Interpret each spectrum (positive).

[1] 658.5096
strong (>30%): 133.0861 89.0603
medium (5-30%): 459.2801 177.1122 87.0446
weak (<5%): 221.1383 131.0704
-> Ion C33H72NO11+, likely [M+NH4]+ of C33H68O11; structure open. Likely class: Organooxygen compounds. Observed at 10.9 min.
Peaks:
  87.0446 C4H7O2+
  89.0603 C4H9O2+
  133.0861 C6H13O3+
  177.1122 C8H17O4+
  459.2801 C20H43O11+
Ranked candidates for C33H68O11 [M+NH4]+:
  0.23 C13-Alcohol-10-ethoxylate, CCCCCCCCCCCCCOCCOCCOCCOCCOCCOCCOCCOCCOCCOCCO
  0.20 CCCCCCCCCCCC(C)OCCOCCOCCOCCOCCOCCOCCOCCOCCOCCO
  0.05 CC(C)CCCCCCCCCCOCCOCCOCCOCCOCCOCCOCCOCCOCCOCCO
  0.52 none of these

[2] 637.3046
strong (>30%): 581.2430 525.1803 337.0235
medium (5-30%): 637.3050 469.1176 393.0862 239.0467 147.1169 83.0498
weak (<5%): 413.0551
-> Tentatively CC(C)(C)c1ccc(OP2(=O)OCC3(CO2)COP(=O)(Oc2ccc(C(C)(C)C)cc2C(C)(C)C)OC3)c(C(C)(C)C)c1 (C33H50O8P2, [M+H]+). Likely class: Organic phosphoric acids and derivatives. Observed at 11.0 min.
Peaks:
  83.0498 C5H7O+
  147.1169 C11H15+
  239.0467 C11H12O4P+
  393.0862 C15H23O8P2+
  469.1176 C21H27O8P2+
  525.1803 C25H35O8P2+
  581.2430 C29H43O8P2+ (C4H8 lost)
  637.3050 precursor
Ranked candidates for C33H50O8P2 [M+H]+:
  0.65 CC(C)(C)c1ccc(OP2(=O)OCC3(CO2)COP(=O)(Oc2ccc(C(C)(C)C)cc2C(C)(C)C)OC3)c(C(C)(C)C)c1
  0.35 none of these

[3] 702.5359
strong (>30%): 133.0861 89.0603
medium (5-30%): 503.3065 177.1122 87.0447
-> Ion formula probably C35H76NO12+. Observed at 10.9 min.
Peaks:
  87.0447 C4H7O2+
  89.0603 C4H9O2+
  133.0861 C6H13O3+
  177.1122 C8H17O4+
  503.3065 C22H47O12+
Ranked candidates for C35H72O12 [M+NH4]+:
  0.41 CCCCCCCCCCCCCOCCOCCOCCOCCOCCOCCOCCOCCOCCOCCOCCO
  0.59 none of these

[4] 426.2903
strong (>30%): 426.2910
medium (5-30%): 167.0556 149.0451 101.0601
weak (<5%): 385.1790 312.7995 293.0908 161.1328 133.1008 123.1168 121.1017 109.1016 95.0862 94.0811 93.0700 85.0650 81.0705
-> Likely siloxane background ion. Observed at 11.1 min.

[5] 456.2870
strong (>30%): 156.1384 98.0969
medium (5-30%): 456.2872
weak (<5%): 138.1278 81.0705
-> Small ions: 156.1384 C9H18NO+, 98.0969 C6H12N+. Ranked ion formulas (unconfirmed): C24H43NO5P+ (95% of fragment height). Observed at 11.0 min.

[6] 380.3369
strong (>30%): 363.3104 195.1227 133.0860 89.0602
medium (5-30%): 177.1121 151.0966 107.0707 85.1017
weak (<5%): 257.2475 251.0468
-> Likely 3,6,9,12-Tetraoxatetracosan-1-ol, CCCCCCCCCCCCOCCOCCOCCOCCO or a close isomer (C20H42O5, [M+NH4]+). Likely class: Organooxygen compounds. Observed at 10.9 min.
Peaks:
  85.1017 C6H13+
  107.0707 C4H11O3+
  151.0966 C6H15O4+
  195.1227 C8H19O5+
  363.3104 C20H43O5+ (NH3 lost)
Ranked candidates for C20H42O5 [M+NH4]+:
  0.83 3,6,9,12-Tetraoxatetracosan-1-ol, CCCCCCCCCCCCOCCOCCOCCOCCO
  0.06 2-[2-[2-[2-(3-methylundecoxy)ethoxy]ethoxy]ethoxy]ethanol, CCCCCCCCC(C)CCOCCOCCOCCOCCO
  0.11 none of these

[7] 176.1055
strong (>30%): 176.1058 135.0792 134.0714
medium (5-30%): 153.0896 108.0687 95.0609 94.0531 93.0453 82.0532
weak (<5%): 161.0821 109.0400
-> Small ions: 134.0714 C7H8N3+. Observed at 11.0 min.

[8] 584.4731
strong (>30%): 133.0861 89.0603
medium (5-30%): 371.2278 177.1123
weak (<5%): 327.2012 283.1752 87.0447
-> Tentatively CCCCCCCCCCCCCCOCCOCCOCCOCCOCCOCCOCCOCCO or a related isomer (C30H62O9, [M+NH4]+). Likely class: Organooxygen compounds. Observed at 11.1 min.
Peaks:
  89.0603 C4H9O2+
  133.0861 C6H13O3+
  177.1123 C8H17O4+
  371.2278 C16H35O9+
Ranked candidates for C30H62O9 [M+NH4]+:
  0.60 CCCCCCCCCCCCCCOCCOCCOCCOCCOCCOCCOCCOCCO
  0.40 none of these

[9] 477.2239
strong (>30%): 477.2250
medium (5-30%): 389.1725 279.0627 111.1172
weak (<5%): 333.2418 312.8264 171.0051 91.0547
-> Tentatively CC(C)C(=O)OCC(C)(C)C(OC(=O)c1ccccc1C(=O)OCc1ccccc1)C(C)C or a related isomer (C27H34O6, [M+Na]+). Likely class: Benzene and substituted derivatives. Observed at 11.0 min.
Peaks:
  91.0547 C7H7+
  111.1172 C8H15+
  279.0627 C15H12NaO4+
  389.1725 C23H26NaO4+ (C4H8O2 lost)
  477.2250 precursor
Ranked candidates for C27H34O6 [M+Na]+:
  0.54 CC(C)C(=O)OCC(C)(C)C(OC(=O)c1ccccc1C(=O)OCc1ccccc1)C(C)C
  0.08 CCCC(=O)OCC(C)(C)C(OC(=O)c1ccccc1C(=O)OCc1ccccc1)C(C)C
  0.03 CC(C)C(=O)OC(C(C)C)C(C)(C)COC(=O)c1ccccc1C(=O)OCc1ccccc1 (in silico)
  0.35 none of these

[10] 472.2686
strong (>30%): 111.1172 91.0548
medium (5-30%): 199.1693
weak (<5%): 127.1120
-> Tentatively CC(C)C(=O)OCC(C)(C)C(OC(=O)c1ccccc1C(=O)OCc1ccccc1)C(C)C or a related isomer (C27H34O6, [M+NH4]+). Likely class: Benzene and substituted derivatives. Observed at 11.0 min.
Peaks:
  91.0548 C7H7+
  111.1172 C8H15+
  199.1693 C12H23O2+
Ranked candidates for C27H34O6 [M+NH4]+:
  0.55 CC(C)C(=O)OCC(C)(C)C(OC(=O)c1ccccc1C(=O)OCc1ccccc1)C(C)C
  0.03 CCC(OC(=O)c1ccccc1C(=O)OCc1ccccc1)C(C)C(C)(C)OC(=O)C(C)C
  0.42 none of these

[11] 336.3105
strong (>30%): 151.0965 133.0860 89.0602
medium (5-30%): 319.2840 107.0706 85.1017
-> Likely Triethylene Glycol Monododecyl Ether, CCCCCCCCCCCCOCCOCCOCCO or a close isomer (C18H38O4, [M+NH4]+). Likely class: Organooxygen compounds. Observed at 10.9 min.
Peaks:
  85.1017 C6H13+
  107.0706 C4H11O3+
  151.0965 C6H15O4+
Ranked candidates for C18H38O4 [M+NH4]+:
  0.72 Triethylene Glycol Monododecyl Ether, CCCCCCCCCCCCOCCOCCOCCO
  0.06 2-[2-[2-(10-methylundecoxy)ethoxy]ethoxy]ethanol, CC(C)CCCCCCCCCOCCOCCOCCO
  0.05 2-[2-[2-(3-methylundecoxy)ethoxy]ethoxy]ethanol, CCCCCCCCC(C)CCOCCOCCOCCO
  0.04 2-[2-[2-(9-methylundecoxy)ethoxy]ethoxy]ethanol, CCC(C)CCCCCCCCOCCOCCOCCO
  0.03 2-[2-[2-(5-methylundecoxy)ethoxy]ethoxy]ethanol, CCCCCCC(C)CCCCOCCOCCOCCO
  0.10 none of these

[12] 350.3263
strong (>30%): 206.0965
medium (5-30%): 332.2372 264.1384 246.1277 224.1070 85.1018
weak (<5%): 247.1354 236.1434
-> Composition C19H44NO4+; not identified further. A better scan would help confirm this. Observed at 11.1 min.

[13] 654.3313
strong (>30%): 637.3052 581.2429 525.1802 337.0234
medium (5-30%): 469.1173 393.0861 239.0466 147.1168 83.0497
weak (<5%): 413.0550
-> Tentatively CC(C)(C)c1ccc(OP2(=O)OCC3(CO2)COP(=O)(Oc2ccc(C(C)(C)C)cc2C(C)(C)C)OC3)c(C(C)(C)C)c1 (C33H50O8P2, [M+NH4]+). Likely class: Organic phosphoric acids and derivatives. Observed at 11.0 min.
Peaks:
  83.0497 C5H7O+
  147.1168 C11H15+
  239.0466 C11H12O4P+
  525.1802 C25H35O8P2+
  581.2429 C29H43O8P2+ (C4H11N lost)
  637.3052 C33H51O8P2+ (NH3 lost)
Ranked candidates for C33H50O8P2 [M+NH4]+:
  0.66 CC(C)(C)c1ccc(OP2(=O)OCC3(CO2)COP(=O)(Oc2ccc(C(C)(C)C)cc2C(C)(C)C)OC3)c(C(C)(C)C)c1
  0.34 none of these

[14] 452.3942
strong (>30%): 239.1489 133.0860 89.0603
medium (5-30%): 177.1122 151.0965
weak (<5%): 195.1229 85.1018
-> Likely CCCCCCCCCCCCCCOCCOCCOCCOCCOCCO or a close isomer (C24H50O6, [M+NH4]+). Likely class: Organooxygen compounds. Observed at 11.2 min.
Peaks:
  85.1018 C6H13+
  151.0965 C6H15O4+
  195.1229 C8H19O5+
  239.1489 C10H23O6+
Ranked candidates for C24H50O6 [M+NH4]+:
  0.75 CCCCCCCCCCCCCCOCCOCCOCCOCCOCCO
  0.25 none of these

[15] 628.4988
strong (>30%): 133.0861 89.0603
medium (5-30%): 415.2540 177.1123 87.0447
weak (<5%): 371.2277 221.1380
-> Tentatively CCCCCCCCCCCCCCOCCOCCOCCOCCOCCOCCOCCOCCOCCO or a related isomer (C32H66O10, [M+NH4]+). Likely class: Organooxygen compounds. Observed at 11.2 min.
Peaks:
  87.0447 C4H7O2+
  89.0603 C4H9O2+
  133.0861 C6H13O3+
  177.1123 C8H17O4+
  415.2540 C18H39O10+
Ranked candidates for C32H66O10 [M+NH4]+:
  0.66 CCCCCCCCCCCCCCOCCOCCOCCOCCOCCOCCOCCOCCOCCO
  0.34 none of these

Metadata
Study organism: Lingulodinium
Mass spectrometer: Q Exactive
Preparation in this study: PPL solid-phase extraction of seawater DOM and sea spray aerosol samples; untargeted LC-MS/MS on a Q Exactive in positive mode.
Setting: coastal pier, red tide bloom
Material: sea spray aerosol (PPL extracted)
Method: positive mode
Study: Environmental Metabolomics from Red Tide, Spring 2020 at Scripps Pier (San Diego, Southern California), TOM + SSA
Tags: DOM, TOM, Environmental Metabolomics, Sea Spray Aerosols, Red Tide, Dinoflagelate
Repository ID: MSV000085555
